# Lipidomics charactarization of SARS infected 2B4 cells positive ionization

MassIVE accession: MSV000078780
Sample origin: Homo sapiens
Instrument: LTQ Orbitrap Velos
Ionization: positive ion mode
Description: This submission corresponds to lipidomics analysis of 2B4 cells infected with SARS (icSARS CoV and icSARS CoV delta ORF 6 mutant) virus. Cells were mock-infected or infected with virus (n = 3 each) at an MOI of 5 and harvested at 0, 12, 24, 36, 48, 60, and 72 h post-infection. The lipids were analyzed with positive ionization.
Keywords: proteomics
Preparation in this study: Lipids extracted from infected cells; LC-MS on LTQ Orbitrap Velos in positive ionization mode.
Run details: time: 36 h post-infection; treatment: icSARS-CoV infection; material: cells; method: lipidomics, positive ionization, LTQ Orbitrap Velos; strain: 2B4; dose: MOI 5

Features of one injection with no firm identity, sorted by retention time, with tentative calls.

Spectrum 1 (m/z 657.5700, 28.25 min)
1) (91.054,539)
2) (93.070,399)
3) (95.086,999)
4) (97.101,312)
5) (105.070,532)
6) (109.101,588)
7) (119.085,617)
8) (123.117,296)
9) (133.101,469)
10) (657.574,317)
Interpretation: Ranked ion formulas (unconfirmed): C45H73N2O+, score 0.20. By mass alone: 133.101 C10H13+, 123.117 C9H15+, 119.085 C9H11+, 109.101 C8H13+, 105.070 C8H9+, 97.101 C7H13+, 95.086 C7H11+, 93.070 C7H9+, 91.054 C7H7+.

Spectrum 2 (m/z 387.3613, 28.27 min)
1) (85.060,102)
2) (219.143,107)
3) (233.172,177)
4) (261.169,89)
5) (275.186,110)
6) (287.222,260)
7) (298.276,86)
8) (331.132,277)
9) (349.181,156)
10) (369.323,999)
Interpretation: Best ion formula, uncertain: C27H47O+. This scan alone may not settle the call. Some main peaks are unassigned, so the spectrum may be mixed.

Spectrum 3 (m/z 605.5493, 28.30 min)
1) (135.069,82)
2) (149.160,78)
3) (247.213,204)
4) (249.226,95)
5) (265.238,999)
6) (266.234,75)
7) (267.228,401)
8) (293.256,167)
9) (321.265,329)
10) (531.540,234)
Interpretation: Ion formula C39H73O4+; adduct and structure open. This scan alone may not settle the call. Some main peaks are unassigned, so the spectrum may be mixed.

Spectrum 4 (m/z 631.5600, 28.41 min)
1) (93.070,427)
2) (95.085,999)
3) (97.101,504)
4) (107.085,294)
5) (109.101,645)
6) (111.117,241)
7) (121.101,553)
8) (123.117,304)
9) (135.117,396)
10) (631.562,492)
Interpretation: Ranked ion formulas (unconfirmed): C36H75N2O6+, score 0.66. Assuming C36H75N2O6+: assigned ions: 135.117 C10H15+, 123.117 C9H15+, 121.101 C9H13+, 111.117 C8H15+, 109.101 C8H13+, 107.085 C8H11+, 97.101 C7H13+, 95.085 C7H11+, 93.070 C7H9+.

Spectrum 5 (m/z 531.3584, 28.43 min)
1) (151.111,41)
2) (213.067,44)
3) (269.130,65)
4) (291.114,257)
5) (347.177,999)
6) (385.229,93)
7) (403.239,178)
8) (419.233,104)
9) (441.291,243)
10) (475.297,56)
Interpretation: C32H52O4P+; most likely C32H51O4P as [M+H]+. No structure assigned. Class: Benzene and substituted derivatives. Confidence 0.74.
Candidates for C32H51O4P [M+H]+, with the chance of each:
CC(C)(C)c1ccc(OP(OCCCCO)Oc2ccc(C(C)(C)C)cc2C(C)(C)C)c(C(C)(C)C)c1 (in silico) 15%
not listed 85%
Fragment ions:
151.111 C10H15O+
213.067 C10H14O3P+
269.130 C14H22O3P+
291.114 C16H20O3P+
347.177 C20H28O3P+ (loss of C12H24O)
403.239 C24H36O3P+ (loss of C8H16O)
419.233 C24H36O4P+ (loss of C8H16)
475.297 C28H44O4P+ (loss of C4H8)

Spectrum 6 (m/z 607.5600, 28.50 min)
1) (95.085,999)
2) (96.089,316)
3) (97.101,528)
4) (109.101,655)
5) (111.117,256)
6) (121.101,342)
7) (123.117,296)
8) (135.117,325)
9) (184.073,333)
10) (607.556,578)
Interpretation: By mass alone: 135.117 C10H15+, 123.117 C9H15+, 121.101 C9H13+, 111.117 C8H15+, 109.101 C8H13+, 97.101 C7H13+, 95.085 C7H11+.

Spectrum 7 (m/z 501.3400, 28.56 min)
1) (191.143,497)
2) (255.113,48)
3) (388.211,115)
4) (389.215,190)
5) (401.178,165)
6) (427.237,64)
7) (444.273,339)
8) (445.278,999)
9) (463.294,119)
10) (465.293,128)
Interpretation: Ranked ion formulas (unconfirmed): C27H49O8+, score 0.34. Precursor loses C4H8 to 445.278.

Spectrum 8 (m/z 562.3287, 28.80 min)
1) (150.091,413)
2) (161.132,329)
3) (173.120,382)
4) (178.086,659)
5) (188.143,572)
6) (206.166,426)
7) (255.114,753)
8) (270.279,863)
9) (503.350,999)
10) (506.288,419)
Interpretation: Ranked ion formulas (unconfirmed): C30H48N3O5S+, score 0.11. By mass alone: 161.132 C12H17+, 150.091 C9H12NO+.

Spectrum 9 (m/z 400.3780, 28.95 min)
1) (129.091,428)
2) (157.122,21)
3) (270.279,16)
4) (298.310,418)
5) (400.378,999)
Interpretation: Best ion formula, uncertain: C24H50NO3+. Confidence 0.71.
Fragment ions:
129.091 C7H13O2+
157.122 C9H17O2+
298.310 C19H40NO+ (loss of C5H10O2)
400.378 C24H50NO3+ precursor

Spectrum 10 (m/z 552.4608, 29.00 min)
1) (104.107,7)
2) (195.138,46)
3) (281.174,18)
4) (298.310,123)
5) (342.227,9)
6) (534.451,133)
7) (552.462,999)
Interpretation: Best ion formula, uncertain: C33H62NO5+. This scan alone may not settle the call. Confidence 0.75.
Fragment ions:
104.107 C5H14NO+
195.138 C12H19O2+
281.174 C16H25O4+
298.310 C19H40NO+
342.227 C18H32NO5+
534.451 C33H60NO4+ (loss of H2O)
552.462 C33H62NO5+ precursor

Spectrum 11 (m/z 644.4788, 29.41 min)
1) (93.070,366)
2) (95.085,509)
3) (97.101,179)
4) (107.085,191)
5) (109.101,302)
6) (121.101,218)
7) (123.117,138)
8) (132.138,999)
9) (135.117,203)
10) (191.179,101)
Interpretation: Ranked ion formulas (unconfirmed): C39H67NO4P+, score 0.18. By mass alone: 135.117 C10H15+, 132.138 C7H18NO+, 123.117 C9H15+, 121.101 C9H13+, 109.101 C8H13+, 107.085 C8H11+, 97.101 C7H13+, 95.085 C7H11+, 93.070 C7H9+.

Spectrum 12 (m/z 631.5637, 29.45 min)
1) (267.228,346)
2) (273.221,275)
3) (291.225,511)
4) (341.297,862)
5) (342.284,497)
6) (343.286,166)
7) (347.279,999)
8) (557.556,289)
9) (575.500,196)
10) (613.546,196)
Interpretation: Ion formula C41H75O4+; adduct and structure open. This scan alone may not settle the call. Some main peaks are unassigned, so the spectrum may be mixed.

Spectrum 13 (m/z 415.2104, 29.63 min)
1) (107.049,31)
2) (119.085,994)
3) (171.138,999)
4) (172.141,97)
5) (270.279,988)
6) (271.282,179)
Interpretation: Best ion formula, uncertain: C24H31O6+. This scan alone may not settle the call. Confidence 0.70.
Candidates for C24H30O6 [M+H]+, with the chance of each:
Dimethyldibenzylidene sorbitol, Cc1ccc(C2OC3COC(c4ccc(C)c(C)c4)OC3C(C(O)CO)O2)cc1C 13%
CCc1ccc(C2OC3COC(c4ccc(CC)cc4)OC3C(C(O)CO)O2)cc1 6%
not listed 81%
Fragment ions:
119.085 C9H11+
171.138 C10H19O2+

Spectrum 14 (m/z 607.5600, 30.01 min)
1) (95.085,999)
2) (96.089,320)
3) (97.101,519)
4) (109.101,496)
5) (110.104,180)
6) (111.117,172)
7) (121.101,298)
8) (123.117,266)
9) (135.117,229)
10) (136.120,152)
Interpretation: By mass alone: 135.117 C10H15+, 123.117 C9H15+, 121.101 C9H13+, 111.117 C8H15+, 109.101 C8H13+, 97.101 C7H13+, 95.085 C7H11+.

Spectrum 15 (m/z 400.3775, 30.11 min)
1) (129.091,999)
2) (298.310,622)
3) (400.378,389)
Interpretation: Best ion formula, uncertain: C24H50NO3+. Confidence 0.74.
Fragment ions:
129.091 C7H13O2+
298.310 C19H40NO+ (loss of C5H10O2)
400.378 C24H50NO3+ precursor

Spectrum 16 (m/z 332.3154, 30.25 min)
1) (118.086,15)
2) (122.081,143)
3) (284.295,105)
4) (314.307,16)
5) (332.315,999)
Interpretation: Best ion formula, uncertain: C19H42NO3+. Confidence 0.62.
Fragment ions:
118.086 C5H12NO2+
122.081 C4H12NO3+
284.295 C18H38NO+ (loss of CH4O2)
332.315 C19H42NO3+ precursor

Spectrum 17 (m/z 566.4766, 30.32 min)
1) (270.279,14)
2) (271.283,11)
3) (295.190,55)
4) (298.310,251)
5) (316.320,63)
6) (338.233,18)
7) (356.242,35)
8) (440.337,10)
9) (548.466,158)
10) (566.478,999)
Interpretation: Best ion formula, uncertain: C34H64NO5+. This scan alone may not settle the call. Confidence 0.81.
Fragment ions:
270.279 C17H36NO+
295.190 C17H27O4+
298.310 C19H40NO+
316.320 C19H42NO2+
338.233 C19H32NO4+
356.242 C19H34NO5+
440.337 C25H46NO5+ (loss of C9H18)
548.466 C34H62NO4+ (loss of H2O)
566.478 C34H64NO5+ precursor

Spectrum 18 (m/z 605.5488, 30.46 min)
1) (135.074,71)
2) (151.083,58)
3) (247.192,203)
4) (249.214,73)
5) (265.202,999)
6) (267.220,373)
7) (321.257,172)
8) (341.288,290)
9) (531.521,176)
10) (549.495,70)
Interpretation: Ion formula C39H73O4+; adduct and structure open. This scan alone may not settle the call. Some main peaks are unassigned, so the spectrum may be mixed.

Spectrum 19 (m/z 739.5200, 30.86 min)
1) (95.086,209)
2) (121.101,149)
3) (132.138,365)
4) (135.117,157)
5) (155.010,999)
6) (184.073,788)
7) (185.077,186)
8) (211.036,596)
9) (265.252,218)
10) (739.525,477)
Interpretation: By mass alone: 135.117 C10H15+, 132.138 C7H18NO+, 121.101 C9H13+, 95.086 C7H11+.

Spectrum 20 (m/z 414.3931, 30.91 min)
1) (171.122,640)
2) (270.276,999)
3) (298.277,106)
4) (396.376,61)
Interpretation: Ion formula C25H52NO3+; adduct and structure open. This scan alone may not settle the call. Some main peaks are unassigned, so the spectrum may be mixed.

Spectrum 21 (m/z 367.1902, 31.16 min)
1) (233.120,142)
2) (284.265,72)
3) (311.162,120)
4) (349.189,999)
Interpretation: Ion formula C23H27O4+; adduct and structure open. This scan alone may not settle the call. Some main peaks are unassigned, so the spectrum may be mixed.

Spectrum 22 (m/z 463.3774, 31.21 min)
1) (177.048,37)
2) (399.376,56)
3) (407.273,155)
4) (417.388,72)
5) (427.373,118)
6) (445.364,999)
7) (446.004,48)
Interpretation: Ion formula C29H51O4+; adduct and structure open. This scan alone may not settle the call.

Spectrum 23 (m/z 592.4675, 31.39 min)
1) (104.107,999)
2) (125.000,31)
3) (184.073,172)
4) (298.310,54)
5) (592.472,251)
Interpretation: C32H67NO6P+; most likely C32H66NO6P as [M+H]+. No structure assigned. Class: Glycerophospholipids. Confidence 0.98.
Fragment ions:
104.107 C5H14NO+
184.073 C5H15NO4P+
298.310 C19H40NO+
592.472 C32H67NO6P+ precursor

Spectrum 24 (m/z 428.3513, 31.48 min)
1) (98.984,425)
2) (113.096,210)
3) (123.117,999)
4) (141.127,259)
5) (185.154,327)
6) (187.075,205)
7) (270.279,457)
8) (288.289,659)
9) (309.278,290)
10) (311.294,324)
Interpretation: Ranked ion formulas (unconfirmed): C28H46NO2+, score 0.90. Top candidate: [M+H]+ of C28H45NO2. Assuming C28H46NO2+: fragments: 311.294 C20H39O2+, 309.278 C20H37O2+, 288.289 C17H38NO2+, 270.279 C17H36NO+, 187.075 C12H11O2+, 185.154 C11H21O2+, 141.127 C9H17O+, 123.117 C9H15+, 113.096 C7H13O+.

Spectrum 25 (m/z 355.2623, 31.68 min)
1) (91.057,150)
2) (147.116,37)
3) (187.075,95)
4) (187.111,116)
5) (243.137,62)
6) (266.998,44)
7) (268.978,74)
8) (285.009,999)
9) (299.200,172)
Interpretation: Best ion formula, uncertain: C24H35O2+. This scan alone may not settle the call.

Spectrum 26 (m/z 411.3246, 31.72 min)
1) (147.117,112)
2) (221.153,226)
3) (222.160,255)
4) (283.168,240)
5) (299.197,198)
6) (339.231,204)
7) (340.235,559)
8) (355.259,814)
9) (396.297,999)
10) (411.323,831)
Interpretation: Best ion formula, uncertain: C28H43O2+. Some main peaks are unassigned, so the spectrum may be mixed.

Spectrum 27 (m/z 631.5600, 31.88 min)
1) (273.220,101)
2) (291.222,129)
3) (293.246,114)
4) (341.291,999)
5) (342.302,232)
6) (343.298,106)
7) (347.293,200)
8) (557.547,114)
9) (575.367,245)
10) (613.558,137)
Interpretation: Ranked ion formulas (unconfirmed): C36H75N2O6+, score 0.13.

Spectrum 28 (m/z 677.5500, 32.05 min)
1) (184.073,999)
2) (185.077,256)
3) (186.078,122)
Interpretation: Reads as inorganic or metal-containing ion. This scan alone may not settle the call. Confidence 0.78.

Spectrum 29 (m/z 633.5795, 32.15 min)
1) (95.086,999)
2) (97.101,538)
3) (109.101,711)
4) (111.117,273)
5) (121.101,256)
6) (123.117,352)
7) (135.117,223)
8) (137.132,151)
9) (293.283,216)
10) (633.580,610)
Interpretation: Best ion formula, uncertain: C41H77O4+. Confidence 0.81.
Fragment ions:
95.086 C7H11+
97.101 C7H13+
109.101 C8H13+
111.117 C8H15+
121.101 C9H13+
123.117 C9H15+
135.117 C10H15+
137.132 C10H17+
293.283 C20H37O+
633.580 C41H77O4+ precursor

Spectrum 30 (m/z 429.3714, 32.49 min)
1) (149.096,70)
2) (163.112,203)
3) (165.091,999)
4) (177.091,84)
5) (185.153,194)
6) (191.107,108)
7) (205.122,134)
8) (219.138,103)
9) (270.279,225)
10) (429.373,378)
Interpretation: Ion formula C29H49O2+; adduct and structure open. Class: Prenol lipids. This scan alone may not settle the call. Confidence 0.91.
Fragment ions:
149.096 C10H13O+
163.112 C11H15O+
165.091 C10H13O2+
177.091 C11H13O2+
185.153 C11H21O2+
191.107 C12H15O2+
205.122 C13H17O2+
219.138 C14H19O2+
429.373 C29H49O2+ precursor

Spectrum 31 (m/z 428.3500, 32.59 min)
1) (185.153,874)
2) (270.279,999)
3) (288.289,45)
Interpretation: Best ion formula, uncertain: C28H46NO2+. This scan alone may not settle the call. Confidence 0.66.
Fragment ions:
185.153 C11H21O2+
270.279 C17H36NO+ (loss of C11H10O)
288.289 C17H38NO2+ (loss of C11H8)

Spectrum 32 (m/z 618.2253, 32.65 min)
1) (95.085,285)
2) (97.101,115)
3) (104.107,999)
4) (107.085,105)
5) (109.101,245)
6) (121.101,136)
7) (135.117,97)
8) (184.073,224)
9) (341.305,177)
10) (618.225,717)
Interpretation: By mass alone: 135.117 C10H15+, 121.101 C9H13+, 109.101 C8H13+, 107.085 C8H11+, 104.107 C5H14NO+, 97.101 C7H13+, 95.085 C7H11+.

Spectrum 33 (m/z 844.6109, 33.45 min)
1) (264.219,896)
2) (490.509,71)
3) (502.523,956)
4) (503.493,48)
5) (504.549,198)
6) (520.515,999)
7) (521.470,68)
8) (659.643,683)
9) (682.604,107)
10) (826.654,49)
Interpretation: Ion formula C46H86NO12+; adduct and structure open. This scan alone may not settle the call.

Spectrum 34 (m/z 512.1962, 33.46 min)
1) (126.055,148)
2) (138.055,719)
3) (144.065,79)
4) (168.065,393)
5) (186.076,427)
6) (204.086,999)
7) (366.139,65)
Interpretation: [M+H-H2O]+ of C20H35NO15; a weak lead is globo-H, CC(=O)NC1C(O)OC(CO)C(O)C1OC1OC(CO)C(O)C(O)C1OC1OC(C)C(O)C(O)C1O or something close to it. Class: Organooxygen compounds. Confidence 0.52.
Candidates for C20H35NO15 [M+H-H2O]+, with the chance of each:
globo-H, CC(=O)NC1C(O)OC(CO)C(O)C1OC1OC(CO)C(O)C(O)C1OC1OC(C)C(O)C(O)C1O 27%
Glycan Le-X Trisaccharide, CC(=O)NC1C(O)OC(CO)C(OC2OC(CO)C(O)C(O)C2O)C1OC1OC(C)C(O)C(O)C1O 8%
Glycan Le-A Trisaccharide, CC(=O)NC1C(O)OC(CO)C(OC2OC(C)C(O)C(O)C2O)C1OC1OC(CO)C(O)C(O)C1O 6%
not listed 59%
Fragment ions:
126.055 C6H8NO2+
138.055 C7H8NO2+
144.065 C6H10NO3+
168.065 C8H10NO3+
186.076 C8H12NO4+
204.086 C8H14NO5+
366.139 C14H24NO10+ (loss of C6H10O4)
